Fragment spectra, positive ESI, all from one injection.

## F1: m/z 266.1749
266.1751 (100, C15H24NO3+ (precursor)), 220.9060 (75), 138.0909 (31, C8H12NO+), 220.1695 (27, C14H22NO+ (CH2O2 lost)), 109.0650 (26, C7H9O+), 202.8957 (25), 81.0700 (22, C6H9+), 95.0856 (21, C7H11+), 238.9180 (14), 184.0967 (8, C9H14NO3+ (C6H10 lost)), 174.9006 (8), 219.8761 (7), 192.9115 (7), 96.0446 (6, C5H6NO+), 242.8945 (5), 109.1016 (5, C8H13+), 83.8948 (4), 132.0284 (4)
ID: Ion formula C15H24NO3+; adduct and structure open. This scan alone may not settle the call. Elutes at 314 s.

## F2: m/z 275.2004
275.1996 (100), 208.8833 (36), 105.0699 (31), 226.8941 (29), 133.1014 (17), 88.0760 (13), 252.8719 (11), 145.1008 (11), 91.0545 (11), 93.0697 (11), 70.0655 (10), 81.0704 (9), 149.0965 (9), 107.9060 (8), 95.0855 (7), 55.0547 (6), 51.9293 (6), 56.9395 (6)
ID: Fragments with one fitting formula: 149.0965 C10H13O+, 145.1008 C11H13+, 133.1014 C10H13+, 105.0699 C8H9+, 95.0855 C7H11+, 93.0697 C7H9+, 91.0545 C7H7+, 81.0704 C6H9+, 70.0655 C4H8N+, 55.0547 C4H7+. No confident formula. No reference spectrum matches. Elutes at 318 s.

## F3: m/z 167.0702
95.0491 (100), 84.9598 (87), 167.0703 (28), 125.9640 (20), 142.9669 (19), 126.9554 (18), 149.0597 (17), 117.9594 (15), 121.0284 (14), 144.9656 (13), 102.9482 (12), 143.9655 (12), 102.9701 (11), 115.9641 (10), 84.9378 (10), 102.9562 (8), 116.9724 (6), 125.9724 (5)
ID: [M+H]+ of C9H10O3; a weak lead is 4-ethoxybenzoic acid, CCOc1ccc(C(=O)O)cc1 or something close to it. Much of the strong signal is not assigned to this ion. Elutes at 334 s.

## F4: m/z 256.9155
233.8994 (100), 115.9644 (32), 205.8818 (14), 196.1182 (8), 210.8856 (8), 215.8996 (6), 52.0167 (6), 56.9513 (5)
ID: Reads as inorganic or metal-containing ion. Elutes at 336 s.

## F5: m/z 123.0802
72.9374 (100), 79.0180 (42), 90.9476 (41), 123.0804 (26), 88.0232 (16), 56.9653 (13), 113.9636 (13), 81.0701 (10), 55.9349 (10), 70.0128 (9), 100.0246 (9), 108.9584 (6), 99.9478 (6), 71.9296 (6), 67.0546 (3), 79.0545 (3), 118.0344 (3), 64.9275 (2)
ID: Likely formula C8H10O ([M+H]+, ion C8H11O+). Much of the strong signal is not assigned to this ion. Elutes at 348 s.

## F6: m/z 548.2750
104.1069 (100, C5H14NO+), 505.2315 (76, C25H39NaO7P+ (C2H5N lost)), 184.0736 (76), 86.0965 (28, C5H12N+), 487.2172 (13), 185.0775 (11), 186.0783 (7), 520.3392 (6), 76.9002 (6), 93.0697 (6, C7H9+), 120.9662 (6), 121.0433 (6), 234.8789 (5), 78.9572 (5, O3P+)
ID: A weak lead: LPE 22:6, C27H44NO7P, [M+Na]+. Elutes at 360 s.

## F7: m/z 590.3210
104.1070 (100, C5H14NO+), 531.2488 (19, C27H41NaO7P+ (C3H9N lost)), 86.0965 (18, C5H12N+), 146.9818 (13, C2H5NaO4P+)
ID: A weak lead: LPC 22:6, C30H50NO7P, [M+Na]+. Elutes at 362 s.

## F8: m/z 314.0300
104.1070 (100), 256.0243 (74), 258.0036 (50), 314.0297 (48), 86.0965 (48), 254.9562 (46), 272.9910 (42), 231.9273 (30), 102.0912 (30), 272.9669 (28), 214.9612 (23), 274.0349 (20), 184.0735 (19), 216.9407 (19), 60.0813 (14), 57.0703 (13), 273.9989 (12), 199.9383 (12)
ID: Losses from the precursor: C3H9N to 254.9562. Fragments with one fitting formula: 104.1070 C5H14NO+, 102.0912 C5H12NO+, 86.0965 C5H12N+, 60.0813 C3H10N+, 57.0703 C4H9+. No confident formula. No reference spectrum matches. Elutes at 373 s.

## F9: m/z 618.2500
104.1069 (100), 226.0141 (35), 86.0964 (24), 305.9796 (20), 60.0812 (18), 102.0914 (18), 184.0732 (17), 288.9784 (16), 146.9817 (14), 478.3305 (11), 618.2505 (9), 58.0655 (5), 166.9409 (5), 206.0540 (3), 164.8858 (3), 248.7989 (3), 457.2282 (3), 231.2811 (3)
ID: Fragments with one fitting formula: 104.1069 C5H14NO+, 102.0914 C5H12NO+, 86.0964 C5H12N+, 60.0812 C3H10N+, 58.0655 C3H8N+. No confident formula. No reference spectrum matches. Elutes at 374 s.

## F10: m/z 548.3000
363.2890 (100, C23H39O3+), 184.0728 (53, C5H15NO4P+), 104.1068 (40, C5H14NO+), 81.0702 (23, C6H9+), 95.0855 (21, C7H11+), 107.0857 (12, C8H11+), 67.0545 (12, C5H7+), 88.0392 (9, C3H6NO2+), 93.0699 (8, C7H9+), 431.9899 (7), 329.4037 (6), 398.2996 (6), 430.8847 (6), 105.1100 (6), 124.9579 (5), 125.0003 (5, C2H6O4P+), 69.0701 (5, C5H9+), 63.9007 (5)
ID: Probably LPS 20:3, C26H46NO9P, as [M+H]+. Elutes at 378 s.

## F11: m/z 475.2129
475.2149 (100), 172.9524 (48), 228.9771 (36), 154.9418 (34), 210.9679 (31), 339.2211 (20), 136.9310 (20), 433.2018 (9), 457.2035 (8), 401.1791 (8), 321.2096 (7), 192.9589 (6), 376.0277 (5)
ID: Losses from the precursor: H2O to 457.2035, C2H2O to 433.2018. No confident formula. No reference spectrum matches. Elutes at 380 s.

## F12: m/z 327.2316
327.2312 (100, C22H31O2+ (precursor)), 263.8913 (14), 235.8954 (10), 91.0544 (9, C7H7+), 213.1642 (9, C16H21+), 211.1483 (9, C16H19+), 187.1471 (8), 81.0700 (8, C6H9+), 119.0859 (8, C9H11+), 67.0545 (7, C5H7+), 248.8727 (7), 199.1487 (7, C15H19+), 302.7392 (7), 95.0161 (7), 185.1328 (6, C14H17+), 121.1012 (6, C9H13+), 73.9936 (6), 64.9449 (5)
ID: Tentative composition C22H31O2+. Elutes at 383 s.
Possible structures for C22H30O2 [M+H]+ (probability): Anordiol, C#CC1(O)CC2CCC3C(CCC4(C)C3CCC4(O)C#C)C2(C)C1 (8%); C#CC1(O)CC2C3CCC4CC(O)(C#C)CC4(C)C3CCC2(C)C1 (5%); (2-phenyl-2-adamantyl) 2,2-dimethylbutanoate, CCC(C)(C)C(=O)OC1(c2ccccc2)C2CC3CC(C2)CC1C3 (4%); none of these (83%)

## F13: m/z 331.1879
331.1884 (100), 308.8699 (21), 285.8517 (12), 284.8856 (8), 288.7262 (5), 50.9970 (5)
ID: Tentative composition C18H28NaO4+. Elutes at 387 s.

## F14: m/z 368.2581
368.2577 (100, C24H34NO2+ (precursor)), 308.2573 (23), 154.1226 (15, C9H16NO+), 186.1490 (5, C10H20NO2+), 196.1332 (4, C11H18NO2+), 93.0698 (4, C7H9+), 95.0857 (3, C7H11+), 71.0858 (3, C5H11+), 107.0858 (2, C8H11+), 284.7077 (2), 277.2159 (2, C18H29O2+ (C6H5N lost)), 99.0803 (2, C6H11O+), 91.0541 (2, C7H7+), 109.9610 (2), 93.9031 (2), 270.0684 (2), 164.0379 (2), 149.0967 (2, C10H13O+)
ID: Tentative composition C24H34NO2+. Elutes at 393 s.

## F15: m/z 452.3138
280.3000 (100, C19H38N+), 298.3106 (42, C19H40NO+), 434.3033 (18, C22H45NO5P+ (H2O lost)), 452.3114 (18, C22H47NO6P+ (precursor)), 84.0809 (7, C5H10N+), 281.3027 (6), 155.0108 (5, C3H8O5P+), 69.0701 (5, C5H9+), 163.8273 (4), 79.9033 (4), 58.0656 (4)
ID: A weak lead: LPE O-17:1, C22H46NO6P, [M+H]+. Elutes at 400 s.

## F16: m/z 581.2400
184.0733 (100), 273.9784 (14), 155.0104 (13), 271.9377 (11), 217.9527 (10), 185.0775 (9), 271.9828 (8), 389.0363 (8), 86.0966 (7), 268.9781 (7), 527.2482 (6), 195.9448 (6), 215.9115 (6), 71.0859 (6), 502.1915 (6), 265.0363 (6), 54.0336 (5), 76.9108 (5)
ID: Fragments with one fitting formula: 86.0966 C5H12N+, 71.0859 C5H11+, 54.0336 C3H4N+. No confident formula. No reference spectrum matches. Elutes at 408 s.

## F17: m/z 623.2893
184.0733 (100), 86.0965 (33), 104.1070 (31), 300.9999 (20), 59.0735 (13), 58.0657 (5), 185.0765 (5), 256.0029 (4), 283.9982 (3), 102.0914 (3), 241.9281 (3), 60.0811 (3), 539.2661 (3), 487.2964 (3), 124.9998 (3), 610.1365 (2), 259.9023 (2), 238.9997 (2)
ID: Fragments with one fitting formula: 104.1070 C5H14NO+, 86.0965 C5H12N+, 58.0657 C3H8N+. No confident formula. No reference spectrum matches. Elutes at 411 s.

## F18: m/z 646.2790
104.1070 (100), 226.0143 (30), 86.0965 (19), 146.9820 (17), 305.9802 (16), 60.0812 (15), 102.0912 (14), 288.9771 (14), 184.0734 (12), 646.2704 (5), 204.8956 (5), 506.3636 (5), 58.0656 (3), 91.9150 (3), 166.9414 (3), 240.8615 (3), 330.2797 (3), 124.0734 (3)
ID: Fragments with one fitting formula: 104.1070 C5H14NO+, 102.0912 C5H12NO+, 86.0965 C5H12N+, 60.0812 C3H10N+. Tentative formulas, best first: C24H50NNaO15P+ 0.08. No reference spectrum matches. Elutes at 412 s.

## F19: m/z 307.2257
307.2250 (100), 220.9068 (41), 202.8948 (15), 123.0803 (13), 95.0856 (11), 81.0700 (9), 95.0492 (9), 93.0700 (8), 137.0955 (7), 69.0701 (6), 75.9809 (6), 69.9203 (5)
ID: Tentative composition C19H31O3+. This scan alone may not settle the call. Elutes at 413 s.

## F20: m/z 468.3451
62.0605 (100, C2H8NO+), 75.0444 (59, C3H7O2+), 98.9843 (23, H4O4P+), 57.0704 (22, C4H9+), 71.0860 (20, C5H11+), 85.1012 (17, C6H13+), 57.0340 (13, C3H5O+), 155.0103 (12, C3H8O5P+), 425.3037 (11, C21H46O6P+ (C2H5N lost)), 173.0213 (5, C3H10O6P+), 142.0270 (5, C2H9NO4P+), 327.3268 (5, C21H43O2+), 124.0582 (2), 176.9736 (2)
ID: A weak lead: LPE O-18:0, C23H50NO6P, [M+H]+. Elutes at 416 s.

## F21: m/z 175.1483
175.1481 (100, C13H19+ (precursor)), 151.9405 (32), 133.1012 (21, C10H13+ (C3H6 lost)), 93.0698 (19, C7H9+ (C6H10 lost)), 119.0857 (15, C9H11+ (C4H8 lost)), 105.0696 (13, C8H9+ (C5H10 lost)), 81.0699 (12, C6H9+ (C7H10 lost)), 147.1170 (11, C11H15+ (C2H4 lost)), 91.0541 (10, C7H7+ (C6H12 lost)), 133.9301 (10), 95.0855 (9, C7H11+ (C6H8 lost)), 120.9646 (7), 92.9040 (4), 107.0856 (4, C8H11+ (C5H8 lost)), 116.9716 (3), 79.0545 (3, C6H7+ (C7H12 lost)), 169.9509 (2), 132.0803 (2)
ID: Ion formula C13H19+; adduct and structure open. Elutes at 445 s.

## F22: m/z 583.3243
155.0103 (100, C3H8O5P+), 341.3049 (56, C21H41O3+), 98.9841 (33, H4O4P+), 57.0704 (22, C4H9+), 71.0860 (18, C5H11+), 81.0700 (9, C6H9+), 95.0854 (8, C7H11+), 109.1015 (5, C8H13+), 123.1170 (4, C9H15+), 198.9441 (4), 83.9923 (4), 228.8519 (4), 51.0655 (4)
ID: Probably LPI 18:0, C27H53O12P, as [M+H-H2O]+. Elutes at 455 s.

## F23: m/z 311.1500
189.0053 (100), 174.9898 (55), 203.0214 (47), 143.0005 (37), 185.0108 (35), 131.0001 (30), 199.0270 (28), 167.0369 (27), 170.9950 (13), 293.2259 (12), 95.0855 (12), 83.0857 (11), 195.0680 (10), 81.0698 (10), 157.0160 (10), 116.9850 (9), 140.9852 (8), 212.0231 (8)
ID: Fragments with one fitting formula: 95.0855 C7H11+, 83.0857 C6H11+, 81.0698 C6H9+. No confident formula. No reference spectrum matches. Elutes at 463 s.

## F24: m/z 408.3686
195.1229 (100, C8H19O5+), 89.0599 (93), 133.0858 (58), 169.0260 (13), 151.0973 (11, C6H15O4+), 112.9996 (8), 177.1120 (6), 301.0090 (6), 153.9089 (5), 54.8997 (4), 57.0497 (4)
ID: [M+NH4]+ of C22H46O5; a weak lead is 2-[2-[2-(2-tetradecoxyethoxy)ethoxy]ethoxy]ethanol, CCCCCCCCCCCCCCOCCOCCOCCOCCO or something close to it. Elutes at 470 s.
Possible structures for C22H46O5 [M+NH4]+ (probability): 2-[2-[2-(2-tetradecoxyethoxy)ethoxy]ethoxy]ethanol, CCCCCCCCCCCCCCOCCOCCOCCOCCO (63%); none of these (37%)

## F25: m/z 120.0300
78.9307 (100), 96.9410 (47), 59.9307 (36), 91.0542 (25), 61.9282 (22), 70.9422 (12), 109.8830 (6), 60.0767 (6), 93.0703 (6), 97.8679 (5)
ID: Reads as inorganic or metal-containing ion. This scan alone may not settle the call. Elutes at 477 s.

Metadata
Source: Mus musculus
Acquired on: Q Exactive
Sex: female
Method: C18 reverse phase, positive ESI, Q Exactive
Extract: methanol-water (1:1)
Material: ovary
Project: ABX 3D Mouse Plates 17-21
